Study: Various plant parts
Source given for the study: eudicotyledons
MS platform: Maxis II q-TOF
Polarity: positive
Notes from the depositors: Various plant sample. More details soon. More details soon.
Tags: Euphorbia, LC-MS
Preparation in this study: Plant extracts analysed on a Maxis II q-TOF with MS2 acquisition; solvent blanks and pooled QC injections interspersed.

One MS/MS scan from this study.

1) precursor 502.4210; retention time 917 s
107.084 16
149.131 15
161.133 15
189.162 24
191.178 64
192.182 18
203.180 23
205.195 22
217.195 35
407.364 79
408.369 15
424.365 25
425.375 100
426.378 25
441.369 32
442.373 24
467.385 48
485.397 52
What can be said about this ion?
Tentative composition C32H56NO3+. A better scan would help confirm this.
Peaks:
m/z 485.397 C32H53O3+
m/z 467.385 C32H51O2+
m/z 441.369 C30H49O2+
m/z 425.375 C30H49O+
m/z 407.364 C30H47+
m/z 217.195 C16H25+
m/z 205.195 C15H25+
m/z 107.084 C8H11+
